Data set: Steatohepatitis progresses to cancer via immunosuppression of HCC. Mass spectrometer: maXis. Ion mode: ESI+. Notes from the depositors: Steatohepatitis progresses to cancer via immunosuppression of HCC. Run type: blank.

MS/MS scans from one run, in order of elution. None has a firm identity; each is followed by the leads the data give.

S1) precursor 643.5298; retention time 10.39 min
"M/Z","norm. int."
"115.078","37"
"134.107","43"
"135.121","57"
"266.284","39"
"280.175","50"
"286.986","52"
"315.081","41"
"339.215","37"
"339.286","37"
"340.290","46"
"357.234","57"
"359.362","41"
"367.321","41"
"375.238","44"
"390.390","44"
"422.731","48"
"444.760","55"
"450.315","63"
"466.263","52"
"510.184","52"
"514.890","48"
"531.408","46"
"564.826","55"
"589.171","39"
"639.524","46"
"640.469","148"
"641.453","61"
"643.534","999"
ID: Tentative composition C41H71O5+. A better scan would help confirm this.

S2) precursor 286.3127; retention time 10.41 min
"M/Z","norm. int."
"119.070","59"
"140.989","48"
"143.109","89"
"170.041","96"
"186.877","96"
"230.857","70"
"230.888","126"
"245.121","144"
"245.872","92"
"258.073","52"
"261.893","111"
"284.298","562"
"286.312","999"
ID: Tentative composition C18H40NO+. A better scan would help confirm this.

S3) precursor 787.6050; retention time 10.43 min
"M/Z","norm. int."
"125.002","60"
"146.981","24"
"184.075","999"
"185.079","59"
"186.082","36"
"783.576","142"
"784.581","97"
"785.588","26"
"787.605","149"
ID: Tentative composition C44H85NO8P+. The selected precursor is its M+1 isotope peak. Confidence 0.81.

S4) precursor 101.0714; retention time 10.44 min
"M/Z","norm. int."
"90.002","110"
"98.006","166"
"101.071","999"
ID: C4H9N2O+; most likely C4H8N2O as [M+H]+. No structure assigned.

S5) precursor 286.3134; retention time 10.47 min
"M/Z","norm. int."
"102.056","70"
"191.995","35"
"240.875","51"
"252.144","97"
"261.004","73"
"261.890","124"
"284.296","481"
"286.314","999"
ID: Candidate ion formulas, none certain: C18H40NO+ (30% of fragment height). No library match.

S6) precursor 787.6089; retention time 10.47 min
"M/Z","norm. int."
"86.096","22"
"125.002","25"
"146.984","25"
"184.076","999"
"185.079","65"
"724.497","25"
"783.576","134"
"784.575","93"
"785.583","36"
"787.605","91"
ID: Tentative composition C44H85NO8P+. The selected precursor is its M+1 isotope peak. Confidence 0.75.

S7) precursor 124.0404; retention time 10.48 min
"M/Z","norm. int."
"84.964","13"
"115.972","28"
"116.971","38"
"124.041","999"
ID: Tentative composition C6H6NO2+. A better scan would help confirm this.

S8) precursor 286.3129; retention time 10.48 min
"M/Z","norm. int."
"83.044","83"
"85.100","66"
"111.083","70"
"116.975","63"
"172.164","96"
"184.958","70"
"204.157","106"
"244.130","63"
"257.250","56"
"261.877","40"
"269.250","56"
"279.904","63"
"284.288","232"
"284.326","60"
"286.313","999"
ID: Tentative composition C18H40NO+. A better scan would help confirm this.

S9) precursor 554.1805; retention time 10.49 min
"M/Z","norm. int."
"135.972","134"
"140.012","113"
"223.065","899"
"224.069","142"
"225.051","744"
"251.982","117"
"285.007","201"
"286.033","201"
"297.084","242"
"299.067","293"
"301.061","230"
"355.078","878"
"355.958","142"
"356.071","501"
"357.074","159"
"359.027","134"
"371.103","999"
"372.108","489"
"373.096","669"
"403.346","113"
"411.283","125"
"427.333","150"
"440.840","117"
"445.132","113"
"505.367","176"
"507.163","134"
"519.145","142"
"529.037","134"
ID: Reads as siloxane background ion. A better scan would help confirm this. Confidence 0.80.

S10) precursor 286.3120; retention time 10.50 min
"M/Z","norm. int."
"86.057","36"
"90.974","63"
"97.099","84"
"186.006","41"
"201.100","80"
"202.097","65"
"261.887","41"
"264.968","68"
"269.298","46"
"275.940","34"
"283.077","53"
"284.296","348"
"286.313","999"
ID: Tentative composition C18H40NO+. A better scan would help confirm this.

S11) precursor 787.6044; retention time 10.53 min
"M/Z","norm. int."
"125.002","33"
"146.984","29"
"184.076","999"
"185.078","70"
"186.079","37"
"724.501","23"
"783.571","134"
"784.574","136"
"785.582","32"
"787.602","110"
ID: Tentative composition C44H85NO8P+. The selected precursor is its M+1 isotope peak. Confidence 0.90.

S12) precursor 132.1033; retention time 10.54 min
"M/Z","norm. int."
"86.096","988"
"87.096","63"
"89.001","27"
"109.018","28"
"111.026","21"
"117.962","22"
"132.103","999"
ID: Small ions: 86.096 C5H12N+. Commonly read as 86.096 (leucine or isoleucine immonium), though other structures fit. Candidate ion formulas, none certain: C6H14NO2+ (47% of fragment height). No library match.

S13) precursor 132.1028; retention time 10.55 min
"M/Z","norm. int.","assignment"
"86.096","962","C5H12N+ (CH2O2 lost)"
"87.099","57",""
"88.006","22",""
"109.019","31",""
"115.966","47",""
"120.027","24",""
"121.969","20",""
"132.103","999","C6H14NO2+ (precursor)"
ID: Tentatively Leucine, CC(C)CC(N)C(=O)O or a related isomer (C6H13NO2, [M+H]+). Confidence 0.52.
Possible structures for C6H13NO2 [M+H]+ (probability): Leucine, CC(C)CC(N)C(=O)O 0.52 | Isoleucine, CCC(C)C(N)C(=O)O 0.07 | something else 0.41

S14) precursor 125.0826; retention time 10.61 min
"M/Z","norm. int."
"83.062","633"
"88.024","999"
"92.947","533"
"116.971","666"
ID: Tentative composition C5H9N4+. A better scan would help confirm this.

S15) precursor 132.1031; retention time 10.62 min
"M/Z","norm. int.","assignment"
"85.946","33",""
"86.096","999","C5H12N+ (CH2O2 lost)"
"87.101","26",""
"88.105","22",""
"101.009","27",""
"112.018","56",""
"115.962","46",""
"118.968","22",""
"120.025","23",""
"132.103","933","C6H14NO2+ (precursor)"
ID: C6H14NO2+; most likely C6H13NO2 as [M+H]+. No structure assigned. A better scan would help confirm this. Confidence 0.88.
Possible structures for C6H13NO2 [M+H]+ (probability): Leucine, CC(C)CC(N)C(=O)O 0.35 | Isoleucine, CCC(C)C(N)C(=O)O 0.10 | something else 0.55

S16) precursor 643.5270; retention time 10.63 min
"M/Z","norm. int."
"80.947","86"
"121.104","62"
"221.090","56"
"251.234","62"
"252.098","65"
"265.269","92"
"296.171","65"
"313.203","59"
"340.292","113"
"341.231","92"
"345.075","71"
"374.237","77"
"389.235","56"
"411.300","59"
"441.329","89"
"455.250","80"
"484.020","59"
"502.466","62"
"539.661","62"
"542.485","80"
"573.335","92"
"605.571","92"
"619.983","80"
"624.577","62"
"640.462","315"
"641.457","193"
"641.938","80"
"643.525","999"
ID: Tentative composition C39H72NaO5+. A better scan would help confirm this.

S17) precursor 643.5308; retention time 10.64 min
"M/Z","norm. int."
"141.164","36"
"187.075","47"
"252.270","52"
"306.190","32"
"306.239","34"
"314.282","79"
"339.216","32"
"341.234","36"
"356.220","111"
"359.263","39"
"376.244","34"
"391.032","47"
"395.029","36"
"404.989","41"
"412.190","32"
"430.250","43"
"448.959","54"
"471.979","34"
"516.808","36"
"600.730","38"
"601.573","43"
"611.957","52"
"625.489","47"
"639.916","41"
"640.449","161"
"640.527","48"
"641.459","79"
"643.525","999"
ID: Tentative composition C39H72NaO5+. A better scan would help confirm this.

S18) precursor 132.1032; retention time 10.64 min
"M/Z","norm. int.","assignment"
"85.894","29",""
"86.096","999","C5H12N+ (CH2O2 lost)"
"87.098","21",""
"93.021","25",""
"97.004","26",""
"109.017","30",""
"132.102","764","C6H14NO2+ (precursor)"
ID: C6H14NO2+; most likely C6H13NO2 as [M+H]+. No structure assigned. A better scan would help confirm this. Confidence 0.85.
Possible structures for C6H13NO2 [M+H]+ (probability): Leucine, CC(C)CC(N)C(=O)O 0.24 | something else 0.76

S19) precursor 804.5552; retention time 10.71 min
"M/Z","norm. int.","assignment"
"86.097","44","C5H12N+"
"125.000","83","C2H6O4P+"
"125.132","26",""
"140.070","45","C7H10NO2+"
"145.098","30",""
"146.983","207","C4H4O4P+"
"184.075","999",""
"230.167","26",""
"332.150","32",""
"337.278","51",""
"339.291","43",""
"384.023","28",""
"456.467","36",""
"599.548","35",""
"603.526","36",""
"621.486","182",""
"622.488","141",""
"625.514","43",""
"626.502","37",""
"745.325","40",""
"745.469","81",""
"746.435","27",""
"746.475","78","C42H69NO8P+ (C4H10 lost)"
"749.519","53",""
"759.516","26",""
"773.213","25",""
"801.630","56",""
"804.554","448","C46H79NO8P+ (precursor)"
ID: Probably PC 38:7, C46H78NO8P, as [M+H]+. Confidence 0.90.
